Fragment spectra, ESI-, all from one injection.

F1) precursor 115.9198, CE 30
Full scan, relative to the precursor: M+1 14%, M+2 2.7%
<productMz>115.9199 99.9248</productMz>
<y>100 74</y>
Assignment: Reads as inorganic or metal-containing ion. RT = 893 s

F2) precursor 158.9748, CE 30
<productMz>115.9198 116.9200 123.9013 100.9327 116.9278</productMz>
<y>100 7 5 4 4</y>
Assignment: Reads as inorganic or metal-containing ion. The spectrum may be mixed. RT = 902 s

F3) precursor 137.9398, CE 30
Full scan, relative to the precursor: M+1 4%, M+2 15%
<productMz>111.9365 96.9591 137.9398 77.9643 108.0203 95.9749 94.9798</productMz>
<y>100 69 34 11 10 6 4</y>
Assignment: Reads as inorganic or metal-containing ion. RT = 903 s

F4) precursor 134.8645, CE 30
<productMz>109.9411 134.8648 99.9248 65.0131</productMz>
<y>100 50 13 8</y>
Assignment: Reads as inorganic or metal-containing ion. The spectrum may be mixed. RT = 893 s

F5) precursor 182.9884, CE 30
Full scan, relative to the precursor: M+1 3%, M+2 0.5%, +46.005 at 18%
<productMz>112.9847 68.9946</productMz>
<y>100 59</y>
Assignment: Composition C3HF6O2-; not identified further. RT = 887 s.
Peak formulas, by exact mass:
  68.9946: CF3-
  112.9847: C2F3O2- (loss of CHF3)

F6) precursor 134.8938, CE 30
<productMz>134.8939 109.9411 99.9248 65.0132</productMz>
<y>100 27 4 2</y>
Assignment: Reads as inorganic or metal-containing ion. RT = 902 s

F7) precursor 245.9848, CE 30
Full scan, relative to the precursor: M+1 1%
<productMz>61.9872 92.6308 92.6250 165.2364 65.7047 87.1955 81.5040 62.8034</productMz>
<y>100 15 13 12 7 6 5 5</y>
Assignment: Reads as inorganic or metal-containing ion. A better scan would help confirm this. RT = 893 s

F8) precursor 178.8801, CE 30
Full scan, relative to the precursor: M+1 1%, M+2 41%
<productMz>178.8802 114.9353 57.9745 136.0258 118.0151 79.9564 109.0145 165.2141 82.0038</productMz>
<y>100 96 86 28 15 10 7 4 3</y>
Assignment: Reads as inorganic or metal-containing ion. RT = 900 s

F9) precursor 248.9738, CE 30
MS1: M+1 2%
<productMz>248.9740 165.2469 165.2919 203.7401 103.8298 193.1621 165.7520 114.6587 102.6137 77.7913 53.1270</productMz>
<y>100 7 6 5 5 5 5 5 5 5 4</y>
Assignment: Reads as inorganic or metal-containing ion. A better scan would help confirm this. RT = 898 s

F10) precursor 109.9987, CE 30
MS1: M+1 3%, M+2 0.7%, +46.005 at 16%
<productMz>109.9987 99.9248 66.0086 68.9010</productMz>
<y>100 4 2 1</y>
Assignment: Reads as inorganic or metal-containing ion. RT = 904 s

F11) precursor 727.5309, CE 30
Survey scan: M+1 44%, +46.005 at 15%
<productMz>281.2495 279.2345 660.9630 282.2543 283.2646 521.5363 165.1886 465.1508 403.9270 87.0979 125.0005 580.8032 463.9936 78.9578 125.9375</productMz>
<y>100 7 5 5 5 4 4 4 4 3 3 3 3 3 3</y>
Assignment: Best ion formula, uncertain: C41H76O8P-. A better scan would help confirm this. RT = 901 s

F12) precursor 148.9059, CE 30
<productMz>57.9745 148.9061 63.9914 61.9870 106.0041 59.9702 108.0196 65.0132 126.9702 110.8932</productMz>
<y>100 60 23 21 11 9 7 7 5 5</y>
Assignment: Reads as inorganic or metal-containing ion. RT = 894 s

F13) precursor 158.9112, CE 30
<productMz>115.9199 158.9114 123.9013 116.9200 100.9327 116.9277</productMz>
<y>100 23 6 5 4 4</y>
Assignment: Reads as inorganic or metal-containing ion. The spectrum may be mixed. RT = 901 s

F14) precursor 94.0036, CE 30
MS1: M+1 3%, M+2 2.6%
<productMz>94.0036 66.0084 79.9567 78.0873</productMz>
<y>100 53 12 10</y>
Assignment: Reads as inorganic or metal-containing ion. A better scan would help confirm this. RT = 896 s

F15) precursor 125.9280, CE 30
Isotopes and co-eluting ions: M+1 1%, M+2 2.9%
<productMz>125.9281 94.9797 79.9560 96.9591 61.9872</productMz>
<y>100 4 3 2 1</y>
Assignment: Reads as inorganic or metal-containing ion. A better scan would help confirm this. RT = 898 s

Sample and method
Sample origin: Homo sapiens
Instrument: Thermo Q Exactive Orbitrap
Preparation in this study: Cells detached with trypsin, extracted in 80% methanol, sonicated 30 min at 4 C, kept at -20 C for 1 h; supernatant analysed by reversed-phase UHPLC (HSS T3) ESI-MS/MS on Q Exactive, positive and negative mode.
Material: cultured cells
Treatment: normoxia (control)
Time: 24 h
Method: negative mode, reversed phase
Strain: 5637 bladder cancer cell line
Dataset: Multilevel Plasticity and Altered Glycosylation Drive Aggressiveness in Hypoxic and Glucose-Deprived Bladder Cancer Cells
